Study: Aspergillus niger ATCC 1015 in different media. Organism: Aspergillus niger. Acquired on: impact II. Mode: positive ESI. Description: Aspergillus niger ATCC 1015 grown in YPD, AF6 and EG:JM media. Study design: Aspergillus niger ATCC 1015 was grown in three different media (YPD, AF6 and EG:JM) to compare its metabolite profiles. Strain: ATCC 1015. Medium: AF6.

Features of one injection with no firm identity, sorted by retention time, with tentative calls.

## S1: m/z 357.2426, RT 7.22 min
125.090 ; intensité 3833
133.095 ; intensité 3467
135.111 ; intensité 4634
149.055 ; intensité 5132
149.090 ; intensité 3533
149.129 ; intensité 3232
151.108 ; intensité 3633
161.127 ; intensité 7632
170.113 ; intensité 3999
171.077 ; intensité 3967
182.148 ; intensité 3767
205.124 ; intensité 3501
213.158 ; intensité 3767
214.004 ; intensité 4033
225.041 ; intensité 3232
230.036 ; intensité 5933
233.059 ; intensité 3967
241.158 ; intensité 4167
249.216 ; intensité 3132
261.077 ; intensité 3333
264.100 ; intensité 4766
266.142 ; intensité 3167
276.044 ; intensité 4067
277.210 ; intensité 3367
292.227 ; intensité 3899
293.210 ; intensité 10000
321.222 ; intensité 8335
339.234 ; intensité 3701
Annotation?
Best ion formula, uncertain: C23H33O3+. Much of the strong signal is not assigned to this ion.

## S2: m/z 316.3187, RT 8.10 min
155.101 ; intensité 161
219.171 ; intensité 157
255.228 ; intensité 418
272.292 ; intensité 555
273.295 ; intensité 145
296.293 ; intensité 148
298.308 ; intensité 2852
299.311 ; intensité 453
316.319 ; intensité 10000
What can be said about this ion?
Best ion formula, uncertain: C19H42NO2+. Estimated probability 0.85.

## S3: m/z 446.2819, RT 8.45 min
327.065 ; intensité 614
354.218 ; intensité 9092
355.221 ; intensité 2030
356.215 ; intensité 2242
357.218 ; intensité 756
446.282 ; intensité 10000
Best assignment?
Best ion formula, uncertain: C27H41ClNO2+. Estimated probability 0.58.
Ranked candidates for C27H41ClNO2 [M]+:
- Strepthonium A, CC(C)(C)CC(C)(C)c1ccc(OCCOCC[N+](C)(C)Cc2ccccc2)c(Cl)c1: 0.26
- not listed: 0.74

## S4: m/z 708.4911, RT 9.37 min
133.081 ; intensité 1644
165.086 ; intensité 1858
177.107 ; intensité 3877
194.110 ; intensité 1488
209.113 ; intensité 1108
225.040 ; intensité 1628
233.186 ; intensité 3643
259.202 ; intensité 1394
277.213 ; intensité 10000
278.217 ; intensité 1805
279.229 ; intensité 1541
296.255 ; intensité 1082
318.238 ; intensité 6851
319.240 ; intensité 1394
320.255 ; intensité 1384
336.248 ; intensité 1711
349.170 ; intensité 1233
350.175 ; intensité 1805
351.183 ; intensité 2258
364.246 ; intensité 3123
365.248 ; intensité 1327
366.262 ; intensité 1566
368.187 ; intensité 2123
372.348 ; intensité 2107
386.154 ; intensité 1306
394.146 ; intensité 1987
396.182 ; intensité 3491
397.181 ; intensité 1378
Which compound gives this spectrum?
Best ion formula, uncertain: C36H70NO12+. Estimated probability 0.57.
Ranked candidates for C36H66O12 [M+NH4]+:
- Octoxynol-11, CC(C)(C)CC(C)(C)c1ccc(OCCOCCOCCOCCOCCOCCOCCOCCOCCOCCOCCO)cc1: 0.19
- CCCCCCCCc1ccc(OCCOCCOCCOCCOCCOCCOCCOCCOCCOCCOCCO)cc1: 0.05
- not listed: 0.76

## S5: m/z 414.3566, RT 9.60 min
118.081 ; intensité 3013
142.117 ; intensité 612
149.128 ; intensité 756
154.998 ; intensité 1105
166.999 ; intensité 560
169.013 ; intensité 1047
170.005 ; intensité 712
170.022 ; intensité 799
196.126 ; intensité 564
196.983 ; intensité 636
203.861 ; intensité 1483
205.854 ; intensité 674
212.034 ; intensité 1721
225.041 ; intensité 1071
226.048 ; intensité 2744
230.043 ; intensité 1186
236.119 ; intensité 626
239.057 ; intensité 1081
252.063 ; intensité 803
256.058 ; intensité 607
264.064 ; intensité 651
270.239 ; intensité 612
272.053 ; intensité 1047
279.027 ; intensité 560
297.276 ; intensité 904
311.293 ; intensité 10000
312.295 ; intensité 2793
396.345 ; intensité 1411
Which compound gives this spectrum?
Best ion formula, uncertain: C24H48NO4+.

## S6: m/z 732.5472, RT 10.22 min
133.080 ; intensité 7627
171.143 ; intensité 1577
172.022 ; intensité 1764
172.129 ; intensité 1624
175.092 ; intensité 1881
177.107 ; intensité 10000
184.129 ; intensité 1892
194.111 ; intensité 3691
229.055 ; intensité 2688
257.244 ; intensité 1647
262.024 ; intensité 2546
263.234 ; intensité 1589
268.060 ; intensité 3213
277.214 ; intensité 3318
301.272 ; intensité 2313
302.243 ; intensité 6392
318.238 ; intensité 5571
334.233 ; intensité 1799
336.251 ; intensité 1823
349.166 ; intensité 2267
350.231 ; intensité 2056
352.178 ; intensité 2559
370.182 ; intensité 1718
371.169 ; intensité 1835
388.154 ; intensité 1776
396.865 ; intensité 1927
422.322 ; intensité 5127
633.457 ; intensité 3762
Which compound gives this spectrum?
Best ion formula, uncertain: C36H78NO13+. Estimated probability 0.74.

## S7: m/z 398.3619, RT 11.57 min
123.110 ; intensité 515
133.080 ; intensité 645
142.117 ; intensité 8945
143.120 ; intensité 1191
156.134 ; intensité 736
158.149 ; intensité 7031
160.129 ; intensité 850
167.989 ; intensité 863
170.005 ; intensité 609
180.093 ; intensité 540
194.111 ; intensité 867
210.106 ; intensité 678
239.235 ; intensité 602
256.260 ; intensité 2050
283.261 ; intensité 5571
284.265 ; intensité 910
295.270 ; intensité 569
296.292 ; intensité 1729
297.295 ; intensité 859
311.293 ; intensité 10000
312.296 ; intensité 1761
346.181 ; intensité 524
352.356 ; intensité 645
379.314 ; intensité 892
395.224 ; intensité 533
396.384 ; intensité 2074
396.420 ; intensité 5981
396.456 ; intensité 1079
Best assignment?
Best ion formula, uncertain: C24H48NO3+. Much of the strong signal is not assigned to this ion.

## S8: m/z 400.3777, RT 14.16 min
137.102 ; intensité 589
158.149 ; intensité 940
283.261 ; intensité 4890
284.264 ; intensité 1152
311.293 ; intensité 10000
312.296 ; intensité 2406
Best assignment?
Best ion formula, uncertain: C24H50NO3+. Estimated probability 0.86.
Ranked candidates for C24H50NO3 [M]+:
- 2-hydroxyethyl-dimethyl-(2-octadecanoyloxyethyl)azanium, CCCCCCCCCCCCCCCCCC(=O)OCC[N+](C)(C)CCO: 0.26
- not listed: 0.74
